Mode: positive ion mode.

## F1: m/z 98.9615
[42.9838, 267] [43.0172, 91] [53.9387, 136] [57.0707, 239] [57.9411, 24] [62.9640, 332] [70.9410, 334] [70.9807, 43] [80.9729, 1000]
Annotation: Reads as inorganic or metal-containing ion.

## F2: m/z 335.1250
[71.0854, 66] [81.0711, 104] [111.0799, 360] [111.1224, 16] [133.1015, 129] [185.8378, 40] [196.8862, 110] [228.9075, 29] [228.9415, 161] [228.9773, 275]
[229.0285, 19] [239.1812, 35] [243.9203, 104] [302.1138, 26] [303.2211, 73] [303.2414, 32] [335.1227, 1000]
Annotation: Fragments with one fitting formula: 133.1015 C10H13+, 71.0854 C5H11+.

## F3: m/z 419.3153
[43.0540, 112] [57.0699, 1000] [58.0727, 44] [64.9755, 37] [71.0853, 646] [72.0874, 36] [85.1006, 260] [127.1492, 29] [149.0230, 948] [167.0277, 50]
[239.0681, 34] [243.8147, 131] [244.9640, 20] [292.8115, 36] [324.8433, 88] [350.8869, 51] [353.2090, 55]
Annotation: Tentative formulas, best first: C26H43O4+ (56% of fragment height). The first would be C26H42O4 as [M+H]+. Assuming C26H43O4+: peaks explained: 149.0230 C8H5O3+, 85.1006 C6H13+, 71.0853 C5H11+, 57.0699 C4H9+, 43.0540 C3H7+. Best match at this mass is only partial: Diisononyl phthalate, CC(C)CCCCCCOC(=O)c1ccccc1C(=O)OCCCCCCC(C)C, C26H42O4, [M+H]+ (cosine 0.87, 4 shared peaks).

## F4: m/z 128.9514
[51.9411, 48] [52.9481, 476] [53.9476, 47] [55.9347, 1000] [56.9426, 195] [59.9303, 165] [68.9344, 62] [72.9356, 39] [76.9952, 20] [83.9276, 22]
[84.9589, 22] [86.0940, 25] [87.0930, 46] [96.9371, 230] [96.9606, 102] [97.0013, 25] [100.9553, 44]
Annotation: Reads as inorganic or metal-containing ion.

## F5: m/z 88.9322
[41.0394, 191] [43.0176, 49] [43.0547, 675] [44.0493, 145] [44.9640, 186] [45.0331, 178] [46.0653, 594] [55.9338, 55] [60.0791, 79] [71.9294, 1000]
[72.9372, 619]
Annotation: Likely iron adduct ion: FeHO2+.

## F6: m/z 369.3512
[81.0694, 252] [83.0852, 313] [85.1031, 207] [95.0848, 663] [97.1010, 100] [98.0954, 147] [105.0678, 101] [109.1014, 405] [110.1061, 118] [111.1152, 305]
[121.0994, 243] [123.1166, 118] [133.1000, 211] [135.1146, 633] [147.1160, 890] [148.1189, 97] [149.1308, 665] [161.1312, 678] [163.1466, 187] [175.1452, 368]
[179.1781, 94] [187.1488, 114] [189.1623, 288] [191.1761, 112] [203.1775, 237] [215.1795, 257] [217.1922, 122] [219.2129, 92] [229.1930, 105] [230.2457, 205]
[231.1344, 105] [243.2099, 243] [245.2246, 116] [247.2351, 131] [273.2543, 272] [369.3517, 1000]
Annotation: Fragments with one fitting formula: 147.1160 C11H15+, 123.1166 C9H15+, 109.1014 C8H13+, 97.1010 C7H13+, 95.0848 C7H11+, 83.0852 C6H11+, 81.0694 C6H9+.

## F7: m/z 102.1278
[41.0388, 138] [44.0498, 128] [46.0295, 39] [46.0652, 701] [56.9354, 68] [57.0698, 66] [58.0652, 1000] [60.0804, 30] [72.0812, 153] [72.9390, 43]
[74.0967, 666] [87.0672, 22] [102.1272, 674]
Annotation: Likely Triethylamine, CCN(CC)CC (C6H15N, [M+H]+).
Chance of each structure for C6H15N [M+H]+: Triethylamine, CCN(CC)CC 0.80 | something else 0.20
Peak assignments: 41.0388 = C3H5+ loss of C3H11N | 44.0498 = C2H6N+ loss of C4H10 | 46.0652 = C2H8N+ loss of C4H8 | 57.0698 = C4H9+ loss of C2H7N | 58.0652 = C3H8N+ loss of C3H8 | 72.0812 = C4H10N+ loss of C2H6 | 74.0967 = C4H12N+ loss of C2H4 | 102.1272 = C6H16N+ (precursor)

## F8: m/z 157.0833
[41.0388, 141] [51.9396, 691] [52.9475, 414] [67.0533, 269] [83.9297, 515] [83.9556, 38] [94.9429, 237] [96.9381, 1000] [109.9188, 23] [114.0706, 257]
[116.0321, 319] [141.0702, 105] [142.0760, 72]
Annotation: Reads as inorganic or metal-containing ion.

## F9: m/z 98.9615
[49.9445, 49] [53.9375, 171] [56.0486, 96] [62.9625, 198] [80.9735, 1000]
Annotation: Reads as inorganic or metal-containing ion.

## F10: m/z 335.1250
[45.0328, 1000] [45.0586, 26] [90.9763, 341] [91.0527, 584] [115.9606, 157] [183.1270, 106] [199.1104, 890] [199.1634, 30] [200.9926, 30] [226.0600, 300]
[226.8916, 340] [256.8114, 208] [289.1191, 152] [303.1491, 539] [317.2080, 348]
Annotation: Neutral losses: CH2O2 to 289.1191. Fragments with one fitting formula: 45.0328 C2H5O+.

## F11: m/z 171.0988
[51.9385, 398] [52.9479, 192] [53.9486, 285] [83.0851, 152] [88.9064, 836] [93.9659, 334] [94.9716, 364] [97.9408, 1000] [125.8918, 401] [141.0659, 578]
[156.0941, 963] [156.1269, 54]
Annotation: Fragments with one fitting formula: 141.0659 C6H9N2O2+.

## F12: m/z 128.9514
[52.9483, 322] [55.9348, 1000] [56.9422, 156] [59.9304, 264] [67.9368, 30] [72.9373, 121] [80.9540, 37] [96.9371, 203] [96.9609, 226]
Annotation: Reads as inorganic or metal-containing ion.

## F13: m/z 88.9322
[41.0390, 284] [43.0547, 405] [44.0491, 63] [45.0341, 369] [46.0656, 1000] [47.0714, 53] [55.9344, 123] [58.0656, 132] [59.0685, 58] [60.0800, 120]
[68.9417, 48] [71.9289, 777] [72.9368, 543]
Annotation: Likely iron adduct ion: FeHO2+.

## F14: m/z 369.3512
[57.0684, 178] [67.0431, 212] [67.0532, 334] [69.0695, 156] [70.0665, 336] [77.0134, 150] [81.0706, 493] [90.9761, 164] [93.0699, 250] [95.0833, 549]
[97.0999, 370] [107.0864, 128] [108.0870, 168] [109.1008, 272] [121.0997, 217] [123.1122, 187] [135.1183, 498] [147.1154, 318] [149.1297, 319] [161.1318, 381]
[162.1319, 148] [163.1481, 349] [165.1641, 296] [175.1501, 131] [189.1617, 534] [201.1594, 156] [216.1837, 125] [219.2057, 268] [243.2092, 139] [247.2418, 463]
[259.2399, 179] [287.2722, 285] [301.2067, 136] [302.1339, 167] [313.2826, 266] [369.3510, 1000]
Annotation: Fragments with one fitting formula: 163.1481 C12H19+, 161.1318 C12H17+, 109.1008 C8H13+, 93.0699 C7H9+, 69.0695 C5H9+.

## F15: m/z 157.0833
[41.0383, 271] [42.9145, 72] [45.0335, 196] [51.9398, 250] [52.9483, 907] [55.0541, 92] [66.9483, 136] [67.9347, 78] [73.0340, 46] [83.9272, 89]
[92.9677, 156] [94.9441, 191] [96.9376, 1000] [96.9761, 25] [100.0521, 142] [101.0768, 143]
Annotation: Reads as inorganic or metal-containing ion.

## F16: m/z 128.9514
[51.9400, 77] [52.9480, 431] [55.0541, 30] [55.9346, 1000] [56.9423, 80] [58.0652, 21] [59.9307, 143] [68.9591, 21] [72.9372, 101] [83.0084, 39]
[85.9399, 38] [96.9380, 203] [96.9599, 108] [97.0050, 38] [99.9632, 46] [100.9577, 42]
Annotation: Reads as inorganic or metal-containing ion.

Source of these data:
Sample origin: Homo sapiens
Acquired on: 6545 Q-TOF LC/MS
Study: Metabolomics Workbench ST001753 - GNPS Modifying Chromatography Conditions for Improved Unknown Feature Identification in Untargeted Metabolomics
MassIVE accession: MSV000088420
